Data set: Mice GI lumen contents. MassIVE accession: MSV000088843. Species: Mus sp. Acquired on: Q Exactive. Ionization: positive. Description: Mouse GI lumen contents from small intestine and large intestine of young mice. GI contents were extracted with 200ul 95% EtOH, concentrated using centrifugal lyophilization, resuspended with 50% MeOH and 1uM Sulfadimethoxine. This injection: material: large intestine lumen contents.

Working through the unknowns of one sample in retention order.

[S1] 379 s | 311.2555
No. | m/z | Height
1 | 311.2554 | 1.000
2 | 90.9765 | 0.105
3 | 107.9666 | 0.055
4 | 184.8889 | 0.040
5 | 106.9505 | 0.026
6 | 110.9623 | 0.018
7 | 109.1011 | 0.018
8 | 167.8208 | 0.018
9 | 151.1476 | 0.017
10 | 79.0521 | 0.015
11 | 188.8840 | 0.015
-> Low-mass fragments fit 109.1011 C8H13+.

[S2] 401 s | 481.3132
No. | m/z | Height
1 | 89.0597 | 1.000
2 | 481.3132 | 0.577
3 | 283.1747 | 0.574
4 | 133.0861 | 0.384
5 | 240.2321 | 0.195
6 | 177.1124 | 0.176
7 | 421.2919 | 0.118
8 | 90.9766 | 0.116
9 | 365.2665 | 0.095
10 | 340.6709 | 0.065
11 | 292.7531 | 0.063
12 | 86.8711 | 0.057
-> C25H46NaO7+; most likely C25H46O7 as [M+Na]+. No structure assigned. Another ion of the same compound would help confirm this.
Peak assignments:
- 283.1747: C12H27O7+
- 365.2665: C20H38NaO4+
- 421.2919: C23H42NaO5+ (loss of C2H4O2)
- 481.3132: precursor

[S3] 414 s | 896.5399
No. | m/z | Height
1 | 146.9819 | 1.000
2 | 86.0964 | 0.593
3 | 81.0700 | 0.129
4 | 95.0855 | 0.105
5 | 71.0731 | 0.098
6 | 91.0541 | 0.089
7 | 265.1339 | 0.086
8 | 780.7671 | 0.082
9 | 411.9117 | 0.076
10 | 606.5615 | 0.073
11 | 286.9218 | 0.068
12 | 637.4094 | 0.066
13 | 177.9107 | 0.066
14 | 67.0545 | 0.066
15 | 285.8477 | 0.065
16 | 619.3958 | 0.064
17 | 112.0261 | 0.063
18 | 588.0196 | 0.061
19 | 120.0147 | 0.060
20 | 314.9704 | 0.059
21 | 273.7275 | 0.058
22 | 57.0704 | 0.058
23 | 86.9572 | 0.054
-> Low-mass fragments fit 95.0855 C7H11+, 91.0541 C7H7+, 86.0964 C5H12N+, 81.0700 C6H9+, 67.0545 C5H7+, 57.0704 C4H9+.

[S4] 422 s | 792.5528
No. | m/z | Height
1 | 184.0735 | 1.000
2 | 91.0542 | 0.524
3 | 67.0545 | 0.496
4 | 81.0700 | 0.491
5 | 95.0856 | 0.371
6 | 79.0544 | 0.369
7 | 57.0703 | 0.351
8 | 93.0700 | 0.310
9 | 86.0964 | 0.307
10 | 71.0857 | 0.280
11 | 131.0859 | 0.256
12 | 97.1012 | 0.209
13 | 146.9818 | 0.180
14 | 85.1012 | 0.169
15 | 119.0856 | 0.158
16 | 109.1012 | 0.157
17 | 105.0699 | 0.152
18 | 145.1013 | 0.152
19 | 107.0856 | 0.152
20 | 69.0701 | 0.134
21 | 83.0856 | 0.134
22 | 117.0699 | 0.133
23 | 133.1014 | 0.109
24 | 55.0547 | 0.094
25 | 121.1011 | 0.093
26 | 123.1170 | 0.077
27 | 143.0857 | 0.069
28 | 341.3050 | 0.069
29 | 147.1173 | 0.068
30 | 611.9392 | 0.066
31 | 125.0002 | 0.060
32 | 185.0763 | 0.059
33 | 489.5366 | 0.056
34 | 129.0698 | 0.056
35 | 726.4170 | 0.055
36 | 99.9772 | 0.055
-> Ion formula probably C45H79NO8P+.
Peak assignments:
- 55.0547: C4H7+
- 57.0703: C4H9+
- 67.0545: C5H7+
- 69.0701: C5H9+
- 71.0857: C5H11+
- 79.0544: C6H7+
- 81.0700: C6H9+
- 83.0856: C6H11+
- 85.1012: C6H13+
- 86.0964: C5H12N+
- 91.0542: C7H7+
- 93.0700: C7H9+
- 95.0856: C7H11+
- 97.1012: C7H13+
- 105.0699: C8H9+
- 107.0856: C8H11+
- 109.1012: C8H13+
- 117.0699: C9H9+
- 119.0856: C9H11+
- 121.1011: C9H13+
- 123.1170: C9H15+
- 125.0002: C2H6O4P+
- 129.0698: C10H9+
- 131.0859: C10H11+
- 133.1014: C10H13+
- 143.0857: C11H11+
- 145.1013: C11H13+
- 147.1173: C11H15+
- 184.0735: C5H15NO4P+
- 341.3050: C21H41O3+

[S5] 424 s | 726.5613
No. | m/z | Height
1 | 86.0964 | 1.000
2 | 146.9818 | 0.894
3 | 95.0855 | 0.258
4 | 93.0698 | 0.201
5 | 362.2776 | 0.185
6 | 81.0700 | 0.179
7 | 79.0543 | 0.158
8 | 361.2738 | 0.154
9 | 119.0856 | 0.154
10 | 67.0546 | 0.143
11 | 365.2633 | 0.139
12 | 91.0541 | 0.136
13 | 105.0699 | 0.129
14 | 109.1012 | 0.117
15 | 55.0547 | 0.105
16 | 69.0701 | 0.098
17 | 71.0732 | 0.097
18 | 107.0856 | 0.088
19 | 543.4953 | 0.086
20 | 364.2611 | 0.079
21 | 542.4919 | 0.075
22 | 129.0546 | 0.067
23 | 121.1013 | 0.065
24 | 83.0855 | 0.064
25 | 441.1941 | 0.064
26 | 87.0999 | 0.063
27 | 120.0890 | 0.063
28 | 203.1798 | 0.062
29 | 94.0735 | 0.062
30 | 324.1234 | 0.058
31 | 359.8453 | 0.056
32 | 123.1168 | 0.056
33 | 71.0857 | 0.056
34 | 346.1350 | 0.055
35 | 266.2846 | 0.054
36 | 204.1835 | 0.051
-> Low-mass fragments fit 129.0546 C6H9O3+, 123.1168 C9H15+, 121.1013 C9H13+, 119.0856 C9H11+, 109.1012 C8H13+, 107.0856 C8H11+, 105.0699 C8H9+, 95.0855 C7H11+, 93.0698 C7H9+, 91.0541 C7H7+, 86.0964 C5H12N+, 83.0855 C6H11+, 81.0700 C6H9+, 79.0543 C6H7+, 71.0857 C5H11+, 69.0701 C5H9+, 67.0546 C5H7+, 55.0547 C4H7+.

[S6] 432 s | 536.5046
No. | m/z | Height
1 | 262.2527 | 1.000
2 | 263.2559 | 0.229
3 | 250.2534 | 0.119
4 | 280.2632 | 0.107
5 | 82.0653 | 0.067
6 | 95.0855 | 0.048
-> Tentatively the lipid Cer 34:2;O2 (C34H65NO3, [M+H]+).
Peak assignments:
- 82.0653: C5H8N+
- 95.0855: C7H11+
- 250.2534: C17H32N+
- 262.2527: C18H32N+
- 280.2632: C18H34NO+

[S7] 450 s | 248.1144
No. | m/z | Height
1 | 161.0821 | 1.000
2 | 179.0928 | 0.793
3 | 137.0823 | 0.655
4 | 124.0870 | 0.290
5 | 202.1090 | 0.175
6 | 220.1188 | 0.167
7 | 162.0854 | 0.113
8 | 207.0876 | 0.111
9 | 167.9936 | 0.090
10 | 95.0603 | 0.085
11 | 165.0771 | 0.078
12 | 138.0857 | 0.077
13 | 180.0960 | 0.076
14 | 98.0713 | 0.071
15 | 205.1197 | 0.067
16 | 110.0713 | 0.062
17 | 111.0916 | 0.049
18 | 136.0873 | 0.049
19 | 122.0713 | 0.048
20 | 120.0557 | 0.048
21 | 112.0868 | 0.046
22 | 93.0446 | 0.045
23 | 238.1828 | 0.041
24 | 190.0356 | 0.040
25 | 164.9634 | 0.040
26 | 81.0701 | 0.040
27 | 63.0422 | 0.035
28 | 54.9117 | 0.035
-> Ion formula probably C11H14N5O2+.
Peak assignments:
- 93.0446: C5H5N2+
- 95.0603: C5H7N2+
- 98.0713: C4H8N3+
- 110.0713: C5H8N3+
- 111.0916: C6H11N2+
- 112.0868: C5H10N3+
- 120.0557: C6H6N3+
- 122.0713: C6H8N3+
- 124.0870: C6H10N3+
- 136.0873: C7H10N3+
- 137.0823: C6H9N4+
- 161.0821: C8H9N4+ (loss of C3H5NO2)
- 165.0771: C7H9N4O+ (loss of C4H5NO)
- 179.0928: C8H11N4O+ (loss of C3H3NO)
- 202.1090: C10H12N5+ (loss of CH2O2)
- 207.0876: C9H11N4O2+ (loss of C2H3N)
- 220.1188: C10H14N5O+ (loss of CO)

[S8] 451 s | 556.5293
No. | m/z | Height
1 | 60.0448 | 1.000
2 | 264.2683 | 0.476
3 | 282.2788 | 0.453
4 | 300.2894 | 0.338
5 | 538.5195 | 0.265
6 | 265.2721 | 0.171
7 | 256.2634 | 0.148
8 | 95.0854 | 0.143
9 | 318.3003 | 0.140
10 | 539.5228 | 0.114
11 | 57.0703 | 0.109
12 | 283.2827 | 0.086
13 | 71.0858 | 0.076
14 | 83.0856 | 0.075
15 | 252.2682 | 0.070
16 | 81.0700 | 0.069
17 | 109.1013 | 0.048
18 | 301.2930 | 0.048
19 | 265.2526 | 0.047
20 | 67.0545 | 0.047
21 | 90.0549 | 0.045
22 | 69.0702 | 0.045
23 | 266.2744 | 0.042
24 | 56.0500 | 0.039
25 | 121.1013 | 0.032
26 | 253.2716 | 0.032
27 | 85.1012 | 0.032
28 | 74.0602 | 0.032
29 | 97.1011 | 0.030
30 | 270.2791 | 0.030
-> Likely the lipid Cer 34:0;O3 (C34H69NO4, [M+H]+).
Peak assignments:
- 57.0703: C4H9+
- 60.0448: C2H6NO+
- 67.0545: C5H7+
- 69.0702: C5H9+
- 71.0858: C5H11+
- 81.0700: C6H9+
- 83.0856: C6H11+
- 90.0549: C3H8NO2+
- 95.0854: C7H11+
- 109.1013: C8H13+
- 252.2682: C17H34N+
- 256.2634: C16H34NO+
- 264.2683: C18H34N+
- 265.2526: C18H33O+
- 282.2788: C18H36NO+
- 300.2894: C18H38NO2+
- 318.3003: C18H40NO3+
- 538.5195: C34H68NO3+ (loss of H2O)

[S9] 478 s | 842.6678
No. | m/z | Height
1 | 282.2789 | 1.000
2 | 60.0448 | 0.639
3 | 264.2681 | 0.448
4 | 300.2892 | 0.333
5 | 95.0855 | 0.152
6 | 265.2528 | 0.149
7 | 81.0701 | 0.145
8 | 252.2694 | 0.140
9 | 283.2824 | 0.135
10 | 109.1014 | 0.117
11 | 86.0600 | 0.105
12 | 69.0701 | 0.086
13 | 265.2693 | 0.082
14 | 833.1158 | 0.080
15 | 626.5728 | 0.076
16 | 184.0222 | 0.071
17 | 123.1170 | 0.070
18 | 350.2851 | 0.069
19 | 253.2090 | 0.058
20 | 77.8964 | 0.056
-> Low-mass fragments fit 123.1170 C9H15+, 109.1014 C8H13+, 95.0855 C7H11+, 86.0600 C4H8NO+, 81.0701 C6H9+, 69.0701 C5H9+, 60.0448 C2H6NO+.

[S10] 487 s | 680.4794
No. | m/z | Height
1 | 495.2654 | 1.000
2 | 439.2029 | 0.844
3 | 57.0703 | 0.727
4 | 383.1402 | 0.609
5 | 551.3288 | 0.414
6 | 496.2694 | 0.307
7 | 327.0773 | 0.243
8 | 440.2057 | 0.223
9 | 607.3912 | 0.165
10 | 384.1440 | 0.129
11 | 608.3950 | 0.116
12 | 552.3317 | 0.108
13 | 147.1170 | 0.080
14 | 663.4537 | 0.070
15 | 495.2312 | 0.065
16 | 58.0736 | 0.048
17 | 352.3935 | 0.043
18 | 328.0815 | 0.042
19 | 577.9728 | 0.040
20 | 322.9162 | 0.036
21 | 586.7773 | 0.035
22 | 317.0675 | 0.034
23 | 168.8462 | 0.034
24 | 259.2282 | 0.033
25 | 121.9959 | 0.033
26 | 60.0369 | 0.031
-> [M+NH4]+ of C42H63O4P, probably Tris(2,4-di-tert-butylphenyl)phosphate, CC(C)(C)c1ccc(OP(=O)(Oc2ccc(C(C)(C)C)cc2C(C)(C)C)Oc2ccc(C(C)(C)C)cc2C(C)(C)C)c(C(C)(C)C)c1. Class: Organic phosphoric acids and derivatives.
Candidates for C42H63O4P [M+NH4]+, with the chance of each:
- 0.70 Tris(2,4-di-tert-butylphenyl)phosphate, CC(C)(C)c1ccc(OP(=O)(Oc2ccc(C(C)(C)C)cc2C(C)(C)C)Oc2ccc(C(C)(C)C)cc2C(C)(C)C)c(C(C)(C)C)c1
- 0.30 not listed
Peak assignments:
- 57.0703: C4H9+ (*C(C)(C)C)
- 147.1170: C11H15+
- 327.0773: C18H16O4P+
- 352.3935: C24H50N+
- 383.1402: C22H24O4P+
- 439.2029: C26H32O4P+
- 495.2654: C30H40O4P+
- 551.3288: C34H48O4P+
- 607.3912: C38H56O4P+ (loss of C4H11N)
- 663.4537: C42H64O4P+ (loss of NH3)

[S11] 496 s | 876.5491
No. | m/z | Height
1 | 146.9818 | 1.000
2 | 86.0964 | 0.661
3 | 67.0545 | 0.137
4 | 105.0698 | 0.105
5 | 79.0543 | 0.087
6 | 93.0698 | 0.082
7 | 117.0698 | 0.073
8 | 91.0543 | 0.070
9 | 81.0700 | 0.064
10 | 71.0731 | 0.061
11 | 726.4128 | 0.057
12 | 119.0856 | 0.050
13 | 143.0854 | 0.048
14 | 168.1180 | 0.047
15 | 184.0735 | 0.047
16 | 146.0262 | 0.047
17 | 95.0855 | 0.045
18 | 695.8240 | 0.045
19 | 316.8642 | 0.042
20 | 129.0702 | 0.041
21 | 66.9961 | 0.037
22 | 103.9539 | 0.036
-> Likely the lipid PC 42:10 (C50H80NO8P, [M+Na]+).
Peak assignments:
- 67.0545: C5H7+
- 79.0543: C6H7+
- 81.0700: C6H9+
- 86.0964: C5H12N+
- 91.0543: C7H7+
- 93.0698: C7H9+
- 95.0855: C7H11+
- 105.0698: C8H9+
- 117.0698: C9H9+
- 119.0856: C9H11+
- 129.0702: C10H9+
- 143.0854: C11H11+
- 146.9818: C2H5NaO4P+

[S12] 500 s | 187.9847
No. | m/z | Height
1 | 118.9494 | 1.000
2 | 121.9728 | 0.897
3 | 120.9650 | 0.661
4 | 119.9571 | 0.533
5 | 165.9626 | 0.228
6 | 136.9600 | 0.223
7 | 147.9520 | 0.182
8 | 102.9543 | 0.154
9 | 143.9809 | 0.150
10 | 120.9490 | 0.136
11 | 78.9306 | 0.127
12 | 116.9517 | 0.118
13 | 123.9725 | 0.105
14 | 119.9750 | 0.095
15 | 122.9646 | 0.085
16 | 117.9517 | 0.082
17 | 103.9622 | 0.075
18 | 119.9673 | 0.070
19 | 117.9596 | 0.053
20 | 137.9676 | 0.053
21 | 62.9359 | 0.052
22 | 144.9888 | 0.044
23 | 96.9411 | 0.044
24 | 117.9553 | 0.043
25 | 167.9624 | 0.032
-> Likely inorganic or metal-containing ion.

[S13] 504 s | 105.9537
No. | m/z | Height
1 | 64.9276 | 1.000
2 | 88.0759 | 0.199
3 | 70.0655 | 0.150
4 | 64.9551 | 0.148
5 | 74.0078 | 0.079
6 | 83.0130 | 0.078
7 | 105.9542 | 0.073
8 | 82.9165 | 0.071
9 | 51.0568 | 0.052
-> Likely inorganic or metal-containing ion. This scan alone may not settle the call.
